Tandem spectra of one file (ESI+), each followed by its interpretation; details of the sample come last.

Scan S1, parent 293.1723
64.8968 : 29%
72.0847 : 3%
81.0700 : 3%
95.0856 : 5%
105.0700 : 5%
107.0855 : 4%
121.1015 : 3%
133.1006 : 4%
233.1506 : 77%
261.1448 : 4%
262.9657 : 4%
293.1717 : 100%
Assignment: Low-mass fragments fit 95.0856 C7H11+. No confident formula. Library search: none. Observed at 213 s.

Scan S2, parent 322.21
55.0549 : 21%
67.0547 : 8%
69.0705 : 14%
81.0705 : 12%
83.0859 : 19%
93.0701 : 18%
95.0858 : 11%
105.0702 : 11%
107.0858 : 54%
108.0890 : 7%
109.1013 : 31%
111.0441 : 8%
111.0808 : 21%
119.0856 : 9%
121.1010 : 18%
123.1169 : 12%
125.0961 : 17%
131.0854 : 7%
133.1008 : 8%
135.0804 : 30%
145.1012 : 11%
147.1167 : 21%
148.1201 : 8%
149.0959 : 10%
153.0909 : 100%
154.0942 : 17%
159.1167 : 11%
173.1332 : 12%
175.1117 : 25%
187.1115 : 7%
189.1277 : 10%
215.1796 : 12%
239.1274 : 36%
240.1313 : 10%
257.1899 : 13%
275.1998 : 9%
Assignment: Low-mass fragments fit 125.0961 C8H13O+, 123.1169 C9H15+, 119.0856 C9H11+, 111.0808 C7H11O+, 111.0441 C6H7O2+, 109.1013 C8H13+, 107.0858 C8H11+, 105.0702 C8H9+, 95.0858 C7H11+, 93.0701 C7H9+, 83.0859 C6H11+, 81.0705 C6H9+, 69.0705 C5H9+, 67.0547 C5H7+. No confident formula. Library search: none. Observed at 210 s.

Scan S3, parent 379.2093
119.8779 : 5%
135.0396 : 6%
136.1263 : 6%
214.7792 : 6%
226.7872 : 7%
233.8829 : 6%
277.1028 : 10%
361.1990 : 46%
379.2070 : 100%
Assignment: No confident formula. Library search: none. Observed at 210 s.

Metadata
Organism or sample type: Euphorbiaceae
Acquired on: Q-Exactive Plus
Study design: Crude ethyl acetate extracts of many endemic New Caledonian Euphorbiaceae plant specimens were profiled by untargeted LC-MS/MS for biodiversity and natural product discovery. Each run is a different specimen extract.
Preparation in this study: Crude EtOAc extracts of plant material; LC-MS/MS on Q-Exactive Plus, data-dependent MS2, positive ionisation.
Extract: ethyl acetate
Material: plant crude extract
Method: Q-Exactive Plus, ddMS2, positive mode
Setting: New Caledonia
Study: New Caledonian Euphorbiaceae part2
Accession: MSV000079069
